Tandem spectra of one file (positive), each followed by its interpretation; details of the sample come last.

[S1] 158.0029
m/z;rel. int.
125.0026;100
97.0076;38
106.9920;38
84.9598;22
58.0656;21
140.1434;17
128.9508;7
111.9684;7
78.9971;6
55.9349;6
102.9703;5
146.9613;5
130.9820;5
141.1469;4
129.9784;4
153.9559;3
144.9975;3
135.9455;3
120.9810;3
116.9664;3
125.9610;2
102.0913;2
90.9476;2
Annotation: Unassigned. Retention time: 0.3 min.

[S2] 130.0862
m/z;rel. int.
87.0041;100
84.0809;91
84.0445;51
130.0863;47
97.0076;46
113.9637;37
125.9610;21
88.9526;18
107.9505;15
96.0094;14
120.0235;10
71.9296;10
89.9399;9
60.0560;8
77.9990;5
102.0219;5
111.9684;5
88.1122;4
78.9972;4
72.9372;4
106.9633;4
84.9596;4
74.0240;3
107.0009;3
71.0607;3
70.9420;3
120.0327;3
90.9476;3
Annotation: Likely formula C6H11NO2 ([M+H]+, ion C6H12NO2+). Much of the strong signal is not assigned to this ion. Retention time: 0.2 min.

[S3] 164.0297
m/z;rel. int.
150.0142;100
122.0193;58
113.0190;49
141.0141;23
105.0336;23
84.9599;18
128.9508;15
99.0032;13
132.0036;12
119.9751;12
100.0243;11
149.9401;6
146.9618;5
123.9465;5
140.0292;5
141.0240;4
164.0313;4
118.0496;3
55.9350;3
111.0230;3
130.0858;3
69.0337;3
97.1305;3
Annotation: Precursor loses CH4O to 132.0036, C2H2O to 122.0193. Retention time: 0.3 min.

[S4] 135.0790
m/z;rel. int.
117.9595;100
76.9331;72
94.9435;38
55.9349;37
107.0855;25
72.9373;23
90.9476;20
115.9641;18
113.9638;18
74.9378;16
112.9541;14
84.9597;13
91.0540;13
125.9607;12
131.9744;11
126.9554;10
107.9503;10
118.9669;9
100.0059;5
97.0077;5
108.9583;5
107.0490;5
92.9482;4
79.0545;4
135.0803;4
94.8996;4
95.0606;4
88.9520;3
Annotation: Likely inorganic or metal-containing ion. Retention time: 0.0 min.

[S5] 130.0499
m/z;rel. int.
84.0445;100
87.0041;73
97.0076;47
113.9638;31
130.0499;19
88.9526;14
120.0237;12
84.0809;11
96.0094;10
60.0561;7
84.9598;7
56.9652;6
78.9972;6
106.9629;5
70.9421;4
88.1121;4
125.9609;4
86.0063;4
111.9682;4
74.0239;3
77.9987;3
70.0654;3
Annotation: Likely formula C5H7NO3 ([M+H]+, ion C5H8NO3+). Much of the strong signal is not assigned to this ion. Retention time: 0.3 min.

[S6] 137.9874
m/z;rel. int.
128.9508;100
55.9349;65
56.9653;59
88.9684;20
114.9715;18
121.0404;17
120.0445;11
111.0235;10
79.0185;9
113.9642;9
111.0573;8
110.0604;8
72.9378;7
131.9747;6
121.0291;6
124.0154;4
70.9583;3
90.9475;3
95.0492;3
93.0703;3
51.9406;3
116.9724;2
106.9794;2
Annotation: Likely inorganic or metal-containing ion. Retention time: 0.3 min.

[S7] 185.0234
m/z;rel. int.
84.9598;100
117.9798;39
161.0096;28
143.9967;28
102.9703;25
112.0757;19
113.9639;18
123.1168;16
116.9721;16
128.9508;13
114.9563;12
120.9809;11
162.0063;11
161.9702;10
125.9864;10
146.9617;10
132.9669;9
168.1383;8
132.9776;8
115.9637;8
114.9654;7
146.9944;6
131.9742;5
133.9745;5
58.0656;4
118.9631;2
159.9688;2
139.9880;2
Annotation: Likely inorganic or metal-containing ion. Retention time: 0.3 min.

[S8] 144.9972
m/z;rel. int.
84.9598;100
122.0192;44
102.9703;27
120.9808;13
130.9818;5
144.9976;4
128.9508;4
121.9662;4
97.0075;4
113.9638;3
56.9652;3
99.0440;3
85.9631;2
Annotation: Likely inorganic or metal-containing ion. Retention time: 0.4 min.

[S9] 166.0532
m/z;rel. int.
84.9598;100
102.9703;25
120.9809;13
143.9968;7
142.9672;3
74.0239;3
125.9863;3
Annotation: Ion formula probably C5H12NO3S+. This spectrum alone may not be enough to confirm it. Much of the strong signal is not assigned to this ion. Retention time: 0.3 min.

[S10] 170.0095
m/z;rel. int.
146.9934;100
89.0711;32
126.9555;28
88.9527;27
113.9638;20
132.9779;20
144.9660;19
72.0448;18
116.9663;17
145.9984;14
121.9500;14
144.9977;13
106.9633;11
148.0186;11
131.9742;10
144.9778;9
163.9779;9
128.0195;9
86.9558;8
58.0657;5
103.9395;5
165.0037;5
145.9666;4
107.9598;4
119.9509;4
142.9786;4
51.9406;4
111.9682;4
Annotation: Likely inorganic or metal-containing ion. Retention time: 0.3 min.

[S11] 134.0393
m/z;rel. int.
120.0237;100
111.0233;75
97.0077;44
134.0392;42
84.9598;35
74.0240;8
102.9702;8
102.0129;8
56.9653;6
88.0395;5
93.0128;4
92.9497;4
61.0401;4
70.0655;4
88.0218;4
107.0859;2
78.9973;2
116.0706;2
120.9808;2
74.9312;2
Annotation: No annotation. Retention time: 0.3 min.

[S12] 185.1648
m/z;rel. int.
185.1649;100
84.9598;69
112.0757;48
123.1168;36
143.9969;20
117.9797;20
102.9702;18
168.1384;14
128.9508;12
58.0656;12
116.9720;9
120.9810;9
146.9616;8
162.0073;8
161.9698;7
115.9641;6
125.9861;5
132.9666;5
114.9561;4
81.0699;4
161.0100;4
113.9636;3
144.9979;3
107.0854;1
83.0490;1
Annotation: The ion is C10H21N2O+. Retention time: 0.4 min.

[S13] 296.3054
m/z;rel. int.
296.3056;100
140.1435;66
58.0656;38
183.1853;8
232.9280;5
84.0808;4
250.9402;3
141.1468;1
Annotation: Ion formula probably C18H38N3+. Retention time: 0.3 min.
Fragment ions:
  296.3056 = C18H38N3+ (precursor)
  183.1853 = C11H23N2+
  140.1435 = C9H18N+
  84.0808 = C5H10N+
  58.0656 = C3H8N+

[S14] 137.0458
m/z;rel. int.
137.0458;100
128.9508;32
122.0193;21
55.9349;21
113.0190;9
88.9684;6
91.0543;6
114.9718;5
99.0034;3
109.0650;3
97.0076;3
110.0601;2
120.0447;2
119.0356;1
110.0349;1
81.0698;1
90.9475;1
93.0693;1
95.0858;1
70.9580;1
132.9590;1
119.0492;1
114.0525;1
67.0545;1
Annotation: Likely formula C5H4N4O ([M+H]+, ion C5H5N4O+). Retention time: 0.4 min.

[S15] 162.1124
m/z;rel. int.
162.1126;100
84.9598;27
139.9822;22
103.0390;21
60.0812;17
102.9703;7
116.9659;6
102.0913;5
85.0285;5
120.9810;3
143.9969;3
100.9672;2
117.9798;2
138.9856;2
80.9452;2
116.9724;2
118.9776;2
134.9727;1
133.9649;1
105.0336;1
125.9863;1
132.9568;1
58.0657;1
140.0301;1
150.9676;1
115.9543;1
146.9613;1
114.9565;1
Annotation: The ion is C7H16NO3+. Retention time: 0.3 min.

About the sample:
Acquired on: Q Exactive
Run type: blank
Method: C18 RP UHPLC positive, Q Exactive
Data set: Neurogerm Core buffer-stored samples.
MassIVE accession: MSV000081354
